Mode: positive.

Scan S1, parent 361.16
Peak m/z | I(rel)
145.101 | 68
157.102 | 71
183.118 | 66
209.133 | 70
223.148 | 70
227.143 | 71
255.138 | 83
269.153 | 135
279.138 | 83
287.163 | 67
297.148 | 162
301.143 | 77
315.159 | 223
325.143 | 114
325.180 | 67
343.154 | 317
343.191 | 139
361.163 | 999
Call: By mass alone: 157.102 C12H13+. Retention time: 386 s.

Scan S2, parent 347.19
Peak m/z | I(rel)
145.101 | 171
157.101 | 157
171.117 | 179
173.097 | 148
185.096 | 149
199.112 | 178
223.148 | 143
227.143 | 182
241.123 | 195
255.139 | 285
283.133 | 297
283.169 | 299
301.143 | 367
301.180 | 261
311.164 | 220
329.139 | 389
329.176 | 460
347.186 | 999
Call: By mass alone: 171.117 C13H15+, 157.101 C12H13+. Retention time: 369 s.

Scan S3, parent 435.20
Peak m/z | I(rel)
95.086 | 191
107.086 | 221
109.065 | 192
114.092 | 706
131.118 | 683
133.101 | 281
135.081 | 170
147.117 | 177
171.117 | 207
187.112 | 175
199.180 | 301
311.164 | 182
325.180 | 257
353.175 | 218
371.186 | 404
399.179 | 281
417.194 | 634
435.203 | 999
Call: By mass alone: 171.117 C13H15+, 147.117 C11H15+, 135.081 C9H11O+, 133.101 C10H13+, 131.118 C6H15N2O+, 114.092 C6H12NO+, 109.065 C7H9O+, 107.086 C8H11+, 95.086 C7H11+. Retention time: 396 s.

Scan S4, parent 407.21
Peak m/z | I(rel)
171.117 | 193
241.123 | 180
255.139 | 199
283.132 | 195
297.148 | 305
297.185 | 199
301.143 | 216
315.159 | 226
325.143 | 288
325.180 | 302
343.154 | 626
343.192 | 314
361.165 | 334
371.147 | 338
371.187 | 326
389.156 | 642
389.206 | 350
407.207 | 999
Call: By mass alone: 171.117 C13H15+. Retention time: 374 s.

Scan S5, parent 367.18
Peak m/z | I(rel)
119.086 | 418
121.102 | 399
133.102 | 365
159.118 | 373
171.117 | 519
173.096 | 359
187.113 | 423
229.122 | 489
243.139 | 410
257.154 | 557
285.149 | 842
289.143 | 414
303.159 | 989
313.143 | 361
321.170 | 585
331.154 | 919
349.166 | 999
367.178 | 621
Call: Probably not a sample metabolite as such: calcium adduct ion, CaC18H31O5+. Estimated probability 0.54. Retention time: 377 s.

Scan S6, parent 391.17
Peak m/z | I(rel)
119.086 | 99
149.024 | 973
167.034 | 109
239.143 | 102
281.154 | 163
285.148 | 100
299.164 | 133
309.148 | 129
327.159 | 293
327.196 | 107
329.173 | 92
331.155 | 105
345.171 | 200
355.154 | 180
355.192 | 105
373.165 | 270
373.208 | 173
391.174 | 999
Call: Probably not a sample metabolite as such: calcium adduct ion, CaC16H33NO5S+. Estimated probability 0.53. Retention time: 385 s.

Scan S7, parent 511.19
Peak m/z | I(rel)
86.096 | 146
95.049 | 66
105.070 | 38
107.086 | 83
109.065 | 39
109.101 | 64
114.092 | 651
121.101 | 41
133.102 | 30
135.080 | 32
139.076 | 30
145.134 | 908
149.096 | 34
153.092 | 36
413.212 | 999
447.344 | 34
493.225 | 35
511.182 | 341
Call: By mass alone: 145.134 C7H17N2O+, 114.092 C6H12NO+, 109.101 C8H13+, 107.086 C8H11+, 95.049 C6H7O+, 86.096 C5H12N+. Retention time: 392 s.

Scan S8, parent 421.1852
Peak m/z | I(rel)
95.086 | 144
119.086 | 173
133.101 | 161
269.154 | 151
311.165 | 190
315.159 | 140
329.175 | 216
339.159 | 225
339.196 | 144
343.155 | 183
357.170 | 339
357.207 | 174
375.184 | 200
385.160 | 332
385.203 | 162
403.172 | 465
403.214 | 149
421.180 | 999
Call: By mass alone: 133.101 C10H13+, 119.086 C9H11+, 95.086 C7H11+. Retention time: 396 s.

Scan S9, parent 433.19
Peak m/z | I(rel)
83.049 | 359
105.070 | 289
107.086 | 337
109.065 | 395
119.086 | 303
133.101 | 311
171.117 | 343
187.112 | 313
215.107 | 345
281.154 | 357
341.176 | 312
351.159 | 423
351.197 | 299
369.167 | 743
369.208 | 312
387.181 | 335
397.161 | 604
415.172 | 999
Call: By mass alone: 171.117 C13H15+, 133.101 C10H13+, 119.086 C9H11+, 109.065 C7H9O+, 107.086 C8H11+, 105.070 C8H9+, 83.049 C5H7O+. Retention time: 383 s.

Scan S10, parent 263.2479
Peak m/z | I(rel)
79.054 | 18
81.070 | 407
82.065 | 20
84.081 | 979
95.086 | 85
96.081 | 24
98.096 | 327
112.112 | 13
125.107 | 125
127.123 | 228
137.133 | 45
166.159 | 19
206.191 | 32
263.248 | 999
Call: By mass alone: 127.123 C7H15N2+, 125.107 C7H13N2+, 98.096 C6H12N+, 95.086 C7H11+, 84.081 C5H10N+, 81.070 C6H9+. Often a marker: 84.081 (lysine or pipecolate immonium); isomers are possible. Retention time: 393 s.

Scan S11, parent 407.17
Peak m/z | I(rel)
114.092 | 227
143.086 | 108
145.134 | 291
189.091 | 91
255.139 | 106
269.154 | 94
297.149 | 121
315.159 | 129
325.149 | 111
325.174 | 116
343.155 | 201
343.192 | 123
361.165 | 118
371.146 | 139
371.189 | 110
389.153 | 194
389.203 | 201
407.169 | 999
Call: Likely metal adduct ion. Estimated probability 0.52. Retention time: 369 s.

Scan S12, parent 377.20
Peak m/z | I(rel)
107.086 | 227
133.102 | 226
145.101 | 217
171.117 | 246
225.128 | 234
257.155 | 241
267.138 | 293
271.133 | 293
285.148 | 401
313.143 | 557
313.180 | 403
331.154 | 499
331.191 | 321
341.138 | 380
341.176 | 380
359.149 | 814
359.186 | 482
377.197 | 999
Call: Probably not a sample metabolite as such: calcium adduct ion, CaC17H36NO3Cl+. Estimated probability 0.52. Retention time: 385 s.

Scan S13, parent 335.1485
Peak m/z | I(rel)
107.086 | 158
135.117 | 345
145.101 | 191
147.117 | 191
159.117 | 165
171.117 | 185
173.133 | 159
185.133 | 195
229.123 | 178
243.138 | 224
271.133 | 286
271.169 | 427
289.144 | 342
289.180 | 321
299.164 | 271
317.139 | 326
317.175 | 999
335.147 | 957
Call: By mass alone: 173.133 C13H17+, 171.117 C13H15+, 159.117 C12H15+, 147.117 C11H15+, 135.117 C10H15+, 107.086 C8H11+. Retention time: 388 s.

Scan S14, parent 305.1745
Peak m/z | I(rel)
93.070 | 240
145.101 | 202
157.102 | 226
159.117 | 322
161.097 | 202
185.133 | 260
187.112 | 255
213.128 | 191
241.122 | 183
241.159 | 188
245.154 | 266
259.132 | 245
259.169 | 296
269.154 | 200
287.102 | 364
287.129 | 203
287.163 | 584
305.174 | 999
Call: By mass alone: 159.117 C12H15+, 157.102 C12H13+, 93.070 C7H9+. Retention time: 367 s.

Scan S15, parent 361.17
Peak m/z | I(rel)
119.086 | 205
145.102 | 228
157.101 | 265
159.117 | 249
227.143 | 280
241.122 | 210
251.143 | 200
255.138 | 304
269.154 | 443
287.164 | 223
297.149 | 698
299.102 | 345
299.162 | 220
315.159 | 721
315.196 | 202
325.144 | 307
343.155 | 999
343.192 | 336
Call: Probably not a sample metabolite as such: calcium adduct ion, CaC16H32NO3Cl+. Estimated probability 0.55. Retention time: 367 s.

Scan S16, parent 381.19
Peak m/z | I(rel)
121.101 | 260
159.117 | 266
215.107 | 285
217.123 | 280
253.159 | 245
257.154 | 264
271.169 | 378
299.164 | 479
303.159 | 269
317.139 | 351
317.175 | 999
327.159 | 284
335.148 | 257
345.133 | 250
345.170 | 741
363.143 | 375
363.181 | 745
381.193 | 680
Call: By mass alone: 159.117 C12H15+, 121.101 C9H13+. Retention time: 391 s.

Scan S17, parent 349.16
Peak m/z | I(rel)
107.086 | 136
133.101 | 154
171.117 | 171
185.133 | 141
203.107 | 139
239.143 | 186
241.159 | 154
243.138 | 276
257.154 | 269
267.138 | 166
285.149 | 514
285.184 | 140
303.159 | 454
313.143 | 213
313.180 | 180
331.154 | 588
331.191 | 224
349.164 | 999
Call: Probably not a sample metabolite as such: calcium adduct ion, CaC14H31NO4S+. Estimated probability 0.56. Retention time: 380 s.

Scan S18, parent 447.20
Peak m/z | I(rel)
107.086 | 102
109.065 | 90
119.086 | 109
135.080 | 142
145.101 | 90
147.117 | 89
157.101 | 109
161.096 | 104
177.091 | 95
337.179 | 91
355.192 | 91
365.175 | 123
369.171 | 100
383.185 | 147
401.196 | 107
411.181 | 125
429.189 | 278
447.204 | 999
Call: By mass alone: 157.101 C12H13+, 147.117 C11H15+, 135.080 C9H11O+, 119.086 C9H11+, 109.065 C7H9O+, 107.086 C8H11+. Retention time: 398 s.

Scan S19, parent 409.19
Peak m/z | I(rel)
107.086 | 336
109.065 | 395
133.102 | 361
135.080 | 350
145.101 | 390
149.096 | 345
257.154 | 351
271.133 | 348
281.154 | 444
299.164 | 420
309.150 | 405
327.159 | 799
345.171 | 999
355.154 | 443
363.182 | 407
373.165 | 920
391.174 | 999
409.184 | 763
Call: Probably not a sample metabolite as such: calcium adduct ion, CaC17H36NO5Cl+. Estimated probability 0.52. Retention time: 376 s.

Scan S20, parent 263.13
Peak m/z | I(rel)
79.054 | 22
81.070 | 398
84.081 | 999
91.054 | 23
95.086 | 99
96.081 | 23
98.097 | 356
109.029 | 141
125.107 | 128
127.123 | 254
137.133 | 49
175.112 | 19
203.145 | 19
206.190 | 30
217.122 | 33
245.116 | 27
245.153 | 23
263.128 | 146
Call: By mass alone: 125.107 C7H13N2+, 98.097 C6H12N+, 95.086 C7H11+, 84.081 C5H10N+, 81.070 C6H9+. Often a marker: 84.081 (lysine or pipecolate immonium); isomers are possible. Retention time: 398 s.

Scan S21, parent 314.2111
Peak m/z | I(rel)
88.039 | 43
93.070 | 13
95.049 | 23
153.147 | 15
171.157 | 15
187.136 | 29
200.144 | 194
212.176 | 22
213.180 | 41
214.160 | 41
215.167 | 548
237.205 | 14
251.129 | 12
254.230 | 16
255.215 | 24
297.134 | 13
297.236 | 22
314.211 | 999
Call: By mass alone: 88.039 C3H6NO2+. Retention time: 372 s.

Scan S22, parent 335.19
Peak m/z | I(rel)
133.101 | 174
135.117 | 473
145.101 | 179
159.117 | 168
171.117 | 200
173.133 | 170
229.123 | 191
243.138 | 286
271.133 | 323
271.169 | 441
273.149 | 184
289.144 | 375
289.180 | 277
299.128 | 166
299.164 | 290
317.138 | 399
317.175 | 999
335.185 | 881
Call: Probably not a sample metabolite as such: calcium adduct ion, CaC18H31O3+. Estimated probability 0.65. Retention time: 387 s.

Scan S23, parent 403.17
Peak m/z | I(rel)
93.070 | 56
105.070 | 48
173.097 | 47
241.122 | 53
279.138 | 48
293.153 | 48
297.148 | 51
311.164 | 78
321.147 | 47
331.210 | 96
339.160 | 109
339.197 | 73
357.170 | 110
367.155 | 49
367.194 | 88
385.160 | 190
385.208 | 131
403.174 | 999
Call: Probably not a sample metabolite as such: calcium adduct ion, CaC17H33NO5S+. Estimated probability 0.52. Retention time: 383 s.

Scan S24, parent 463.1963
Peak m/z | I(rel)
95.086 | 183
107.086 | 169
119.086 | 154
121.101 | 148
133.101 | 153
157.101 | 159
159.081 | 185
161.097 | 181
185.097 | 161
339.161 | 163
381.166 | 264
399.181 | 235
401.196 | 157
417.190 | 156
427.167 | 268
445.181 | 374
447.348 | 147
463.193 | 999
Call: By mass alone: 157.101 C12H13+, 133.101 C10H13+, 121.101 C9H13+, 119.086 C9H11+, 107.086 C8H11+, 95.086 C7H11+. Retention time: 381 s.

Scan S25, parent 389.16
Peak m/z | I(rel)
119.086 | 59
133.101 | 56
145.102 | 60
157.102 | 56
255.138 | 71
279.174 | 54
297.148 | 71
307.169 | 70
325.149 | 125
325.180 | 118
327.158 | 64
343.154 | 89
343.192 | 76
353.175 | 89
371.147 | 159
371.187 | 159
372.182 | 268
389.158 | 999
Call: By mass alone: 157.102 C12H13+, 133.101 C10H13+, 119.086 C9H11+. Retention time: 371 s.

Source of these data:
Source given for the study: environmental samples
MS platform: Q Exactive
Preparation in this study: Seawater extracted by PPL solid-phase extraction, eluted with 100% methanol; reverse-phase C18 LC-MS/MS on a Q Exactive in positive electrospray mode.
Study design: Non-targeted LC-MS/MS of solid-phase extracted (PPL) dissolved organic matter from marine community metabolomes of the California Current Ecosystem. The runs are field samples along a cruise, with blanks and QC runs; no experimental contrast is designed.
Material: seawater dissolved organic matter
Extract: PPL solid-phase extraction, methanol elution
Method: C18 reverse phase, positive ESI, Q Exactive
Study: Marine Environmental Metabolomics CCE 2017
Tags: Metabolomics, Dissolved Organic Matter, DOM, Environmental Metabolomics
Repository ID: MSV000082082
